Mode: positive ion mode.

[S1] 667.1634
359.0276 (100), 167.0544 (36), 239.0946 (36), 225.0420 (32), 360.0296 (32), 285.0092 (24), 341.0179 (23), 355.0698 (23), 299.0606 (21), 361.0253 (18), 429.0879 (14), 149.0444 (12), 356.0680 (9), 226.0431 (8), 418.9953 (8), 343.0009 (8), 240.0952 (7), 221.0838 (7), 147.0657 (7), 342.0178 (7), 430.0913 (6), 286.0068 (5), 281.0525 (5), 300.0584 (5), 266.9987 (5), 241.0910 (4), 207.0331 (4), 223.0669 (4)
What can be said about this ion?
Likely siloxane background ion. (p = 0.95). RT 12.6 min.

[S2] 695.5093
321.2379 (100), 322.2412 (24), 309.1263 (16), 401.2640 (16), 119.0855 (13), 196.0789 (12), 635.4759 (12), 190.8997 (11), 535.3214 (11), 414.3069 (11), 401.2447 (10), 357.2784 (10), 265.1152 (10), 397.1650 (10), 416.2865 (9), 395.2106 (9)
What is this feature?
Tentative composition C40H71O9+. This ion alone may not settle the call. RT 13.4 min.

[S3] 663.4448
495.2646 (100, C30H40O4P+), 551.3278 (55, C34H48O4P+), 439.2015 (37, C26H32O4P+), 496.2679 (30), 383.1422 (26, C22H24O4P+), 552.3341 (16), 607.3914 (15, C38H56O4P+), 608.3918 (10), 440.2094 (9), 663.4427 (9), 497.2752 (8, C30H42O4P+), 553.3344 (6), 126.1007 (6), 661.5357 (5), 181.0836 (4), 349.1986 (4, C27H25+), 441.2129 (4), 287.1621 (4), 187.1113 (4), 133.0981 (4), 661.4748 (4), 327.1998 (3), 147.1145 (3), 193.1852 (3)
Annotation?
Likely Tris(2,4-di-tert-butylphenyl)phosphate, CC(C)(C)c1ccc(OP(=O)(Oc2ccc(C(C)(C)C)cc2C(C)(C)C)Oc2ccc(C(C)(C)C)cc2C(C)(C)C)c(C(C)(C)C)c1 (C42H63O4P, [M+H]+). Likely class: Organic phosphoric acids and derivatives. (p = 0.83). RT 13.4 min.
Candidates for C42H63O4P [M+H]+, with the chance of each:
  0.83 Tris(2,4-di-tert-butylphenyl)phosphate, CC(C)(C)c1ccc(OP(=O)(Oc2ccc(C(C)(C)C)cc2C(C)(C)C)Oc2ccc(C(C)(C)C)cc2C(C)(C)C)c(C(C)(C)C)c1
  0.17 not listed

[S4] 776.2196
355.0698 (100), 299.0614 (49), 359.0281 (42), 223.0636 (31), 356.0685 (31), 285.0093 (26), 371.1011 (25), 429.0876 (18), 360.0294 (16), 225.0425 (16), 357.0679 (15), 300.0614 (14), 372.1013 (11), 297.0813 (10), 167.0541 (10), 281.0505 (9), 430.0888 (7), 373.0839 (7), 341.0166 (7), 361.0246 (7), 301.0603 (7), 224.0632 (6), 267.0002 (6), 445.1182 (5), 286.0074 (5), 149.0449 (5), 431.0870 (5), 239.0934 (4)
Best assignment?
Likely siloxane background ion. (p = 0.95). RT 13.5 min.

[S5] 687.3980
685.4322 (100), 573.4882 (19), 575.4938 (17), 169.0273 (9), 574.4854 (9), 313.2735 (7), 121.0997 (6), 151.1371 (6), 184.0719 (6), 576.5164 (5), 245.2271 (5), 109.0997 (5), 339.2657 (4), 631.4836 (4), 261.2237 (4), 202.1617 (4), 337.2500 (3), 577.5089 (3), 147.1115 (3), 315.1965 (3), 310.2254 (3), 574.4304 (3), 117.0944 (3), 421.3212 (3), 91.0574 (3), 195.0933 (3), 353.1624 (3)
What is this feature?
Tentative composition C44H56NaO5+. This ion alone may not settle the call. RT 13.6 min.

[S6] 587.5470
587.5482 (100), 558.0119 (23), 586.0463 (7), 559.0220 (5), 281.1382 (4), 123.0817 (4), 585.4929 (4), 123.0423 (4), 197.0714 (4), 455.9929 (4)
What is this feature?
Ion formula C36H72N2NaO2+; adduct and structure open. This ion alone may not settle the call. RT 14.2 min.

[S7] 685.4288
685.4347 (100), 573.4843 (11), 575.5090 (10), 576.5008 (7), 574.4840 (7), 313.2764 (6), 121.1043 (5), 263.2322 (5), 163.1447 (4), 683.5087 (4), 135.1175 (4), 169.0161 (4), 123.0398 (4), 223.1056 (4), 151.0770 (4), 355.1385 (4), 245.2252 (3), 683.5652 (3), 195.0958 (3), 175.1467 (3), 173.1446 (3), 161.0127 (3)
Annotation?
Tentative composition C42H63NaO4P+. This ion alone may not settle the call. RT 14.2 min.

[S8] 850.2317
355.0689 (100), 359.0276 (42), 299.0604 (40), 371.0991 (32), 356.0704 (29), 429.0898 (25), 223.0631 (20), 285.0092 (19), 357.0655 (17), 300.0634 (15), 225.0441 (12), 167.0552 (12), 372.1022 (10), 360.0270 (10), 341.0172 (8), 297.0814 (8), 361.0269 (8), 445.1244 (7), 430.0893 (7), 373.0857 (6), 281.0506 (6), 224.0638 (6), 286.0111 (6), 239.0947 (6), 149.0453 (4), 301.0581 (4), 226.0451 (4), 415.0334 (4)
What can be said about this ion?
Likely siloxane background ion. (p = 0.95). RT 14.3 min.

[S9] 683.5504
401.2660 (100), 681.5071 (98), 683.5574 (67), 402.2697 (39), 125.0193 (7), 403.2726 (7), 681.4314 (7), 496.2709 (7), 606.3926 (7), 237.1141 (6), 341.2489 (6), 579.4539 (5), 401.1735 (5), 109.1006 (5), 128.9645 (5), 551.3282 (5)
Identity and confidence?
Tentative composition C44H73O5+. What was isolated is the M+2 isotope of that ion. RT 14.9 min.

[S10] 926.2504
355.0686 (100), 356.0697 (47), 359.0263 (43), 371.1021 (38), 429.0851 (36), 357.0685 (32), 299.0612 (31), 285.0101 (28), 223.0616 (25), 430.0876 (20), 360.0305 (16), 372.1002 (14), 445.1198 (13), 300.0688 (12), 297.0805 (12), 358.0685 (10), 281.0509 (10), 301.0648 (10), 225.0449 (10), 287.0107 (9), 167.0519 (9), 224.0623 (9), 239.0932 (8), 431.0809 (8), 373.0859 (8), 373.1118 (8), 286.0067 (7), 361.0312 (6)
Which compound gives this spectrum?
Likely siloxane background ion. (p = 0.95). RT 15.1 min.

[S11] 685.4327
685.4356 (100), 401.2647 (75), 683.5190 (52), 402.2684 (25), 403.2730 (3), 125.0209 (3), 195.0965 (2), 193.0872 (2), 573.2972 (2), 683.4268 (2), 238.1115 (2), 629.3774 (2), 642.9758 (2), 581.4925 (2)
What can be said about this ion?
Tentative composition C42H63NaO4P+. This ion alone may not settle the call. RT 15.6 min.

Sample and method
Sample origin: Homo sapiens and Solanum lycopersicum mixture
MS platform: maXis
Study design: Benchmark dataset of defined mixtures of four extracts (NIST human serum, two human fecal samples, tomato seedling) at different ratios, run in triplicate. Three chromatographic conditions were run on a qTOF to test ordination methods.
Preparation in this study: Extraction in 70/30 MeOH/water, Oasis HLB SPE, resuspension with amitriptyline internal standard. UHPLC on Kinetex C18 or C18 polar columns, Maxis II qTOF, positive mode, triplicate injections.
Extract: 70/30 methanol/water, SPE Oasis HLB
Material: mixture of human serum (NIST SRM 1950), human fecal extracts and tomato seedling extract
Serum percent: 25
Study: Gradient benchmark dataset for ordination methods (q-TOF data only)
